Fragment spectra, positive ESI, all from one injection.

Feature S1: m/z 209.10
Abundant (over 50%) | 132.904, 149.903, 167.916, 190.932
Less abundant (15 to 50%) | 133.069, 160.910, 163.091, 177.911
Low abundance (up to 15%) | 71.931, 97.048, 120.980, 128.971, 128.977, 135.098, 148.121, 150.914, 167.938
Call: Reads as inorganic or metal-containing ion. The spectrum may be mixed. Eluted at 3.3 min.

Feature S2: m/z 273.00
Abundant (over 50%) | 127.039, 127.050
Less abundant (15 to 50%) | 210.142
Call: Reads as inorganic or metal-containing ion. This scan alone may not settle the call. Eluted at 3.3 min.

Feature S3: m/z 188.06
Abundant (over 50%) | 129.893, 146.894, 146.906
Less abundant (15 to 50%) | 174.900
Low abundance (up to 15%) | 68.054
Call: Reads as inorganic or metal-containing ion. This scan alone may not settle the call. Eluted at 3.3 min.

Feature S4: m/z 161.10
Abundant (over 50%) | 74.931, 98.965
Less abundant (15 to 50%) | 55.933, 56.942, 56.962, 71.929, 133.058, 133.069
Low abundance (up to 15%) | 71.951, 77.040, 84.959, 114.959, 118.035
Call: Reads as inorganic or metal-containing ion. This scan alone may not settle the call. Eluted at 3.3 min.

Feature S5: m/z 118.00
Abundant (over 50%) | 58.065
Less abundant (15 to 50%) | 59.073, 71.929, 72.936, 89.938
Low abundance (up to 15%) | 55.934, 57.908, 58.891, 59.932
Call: Reads as inorganic or metal-containing ion. Eluted at 3.3 min.

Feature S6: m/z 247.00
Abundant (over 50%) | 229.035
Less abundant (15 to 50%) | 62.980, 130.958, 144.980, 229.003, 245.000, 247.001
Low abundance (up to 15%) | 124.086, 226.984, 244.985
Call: Reads as inorganic or metal-containing ion. This scan alone may not settle the call. Eluted at 3.3 min.

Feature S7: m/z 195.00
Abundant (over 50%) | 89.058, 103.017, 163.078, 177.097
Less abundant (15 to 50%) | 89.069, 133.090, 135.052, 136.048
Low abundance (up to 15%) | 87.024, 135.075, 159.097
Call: Reads as inorganic or metal-containing ion. This scan alone may not settle the call. Eluted at 3.3 min.

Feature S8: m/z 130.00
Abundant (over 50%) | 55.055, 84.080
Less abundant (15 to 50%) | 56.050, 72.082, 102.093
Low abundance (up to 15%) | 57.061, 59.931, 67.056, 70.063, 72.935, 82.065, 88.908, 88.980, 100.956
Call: Reads as inorganic or metal-containing ion. This scan alone may not settle the call. Eluted at 3.3 min.

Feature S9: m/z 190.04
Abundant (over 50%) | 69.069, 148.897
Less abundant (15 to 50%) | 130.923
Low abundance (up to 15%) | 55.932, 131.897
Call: Reads as inorganic or metal-containing ion. This scan alone may not settle the call. Eluted at 3.3 min.

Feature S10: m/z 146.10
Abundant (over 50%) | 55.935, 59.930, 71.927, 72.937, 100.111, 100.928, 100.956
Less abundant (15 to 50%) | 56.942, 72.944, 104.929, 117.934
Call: Reads as inorganic or metal-containing ion. Eluted at 3.3 min.

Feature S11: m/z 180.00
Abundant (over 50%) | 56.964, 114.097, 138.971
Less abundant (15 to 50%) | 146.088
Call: Reads as inorganic or metal-containing ion. This scan alone may not settle the call. Eluted at 3.3 min.

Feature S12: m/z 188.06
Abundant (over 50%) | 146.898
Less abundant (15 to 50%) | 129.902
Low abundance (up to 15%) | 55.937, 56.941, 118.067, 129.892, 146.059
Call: Reads as inorganic or metal-containing ion. Eluted at 3.3 min.

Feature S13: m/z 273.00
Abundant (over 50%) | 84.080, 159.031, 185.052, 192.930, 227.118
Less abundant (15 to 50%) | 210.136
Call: Reads as inorganic or metal-containing ion. This scan alone may not settle the call. Eluted at 3.3 min.

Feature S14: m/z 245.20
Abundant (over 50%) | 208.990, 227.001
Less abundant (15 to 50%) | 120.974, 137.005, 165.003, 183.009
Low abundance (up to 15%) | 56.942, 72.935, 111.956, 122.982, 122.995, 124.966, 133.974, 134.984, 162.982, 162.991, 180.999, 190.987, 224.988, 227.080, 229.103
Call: Reads as inorganic or metal-containing ion. This scan alone may not settle the call. Eluted at 3.3 min.

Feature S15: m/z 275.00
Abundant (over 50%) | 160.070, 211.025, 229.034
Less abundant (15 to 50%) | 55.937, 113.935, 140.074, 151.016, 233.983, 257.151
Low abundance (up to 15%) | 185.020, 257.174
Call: Reads as inorganic or metal-containing ion. This scan alone may not settle the call. Eluted at 3.3 min.

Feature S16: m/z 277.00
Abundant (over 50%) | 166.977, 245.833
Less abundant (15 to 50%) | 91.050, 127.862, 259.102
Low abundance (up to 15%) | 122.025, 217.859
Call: Reads as inorganic or metal-containing ion. This scan alone may not settle the call. Eluted at 3.3 min.

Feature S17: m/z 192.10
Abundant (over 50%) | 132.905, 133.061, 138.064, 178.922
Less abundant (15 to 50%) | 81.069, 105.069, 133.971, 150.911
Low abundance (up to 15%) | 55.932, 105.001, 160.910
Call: Reads as inorganic or metal-containing ion. This scan alone may not settle the call. The spectrum may be mixed. Eluted at 3.3 min.

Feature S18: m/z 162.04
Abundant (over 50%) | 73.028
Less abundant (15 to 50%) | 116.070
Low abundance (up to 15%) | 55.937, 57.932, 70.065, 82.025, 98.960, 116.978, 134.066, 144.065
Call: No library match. Formula: undetermined. Low-mass fragments fit 73.028 C3H5O2+. Eluted at 3.3 min.

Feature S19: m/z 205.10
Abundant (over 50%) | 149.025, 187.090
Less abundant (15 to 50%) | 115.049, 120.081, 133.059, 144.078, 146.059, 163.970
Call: Reads as inorganic or metal-containing ion. This scan alone may not settle the call. Eluted at 3.3 min.

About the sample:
Species: Mus musculus
Instrument: ABI Sciex 5600 TripleTOF
Study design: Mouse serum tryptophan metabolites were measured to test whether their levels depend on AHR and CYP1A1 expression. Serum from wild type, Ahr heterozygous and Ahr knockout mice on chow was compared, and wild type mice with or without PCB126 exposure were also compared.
Sample metadata: genotype: wild type; material: serum; treatment: none (chow diet); chromatography: Reversed phase; ACQUITY UPLC BEH C18 (100 x 2.1mm,1.7um)
Study: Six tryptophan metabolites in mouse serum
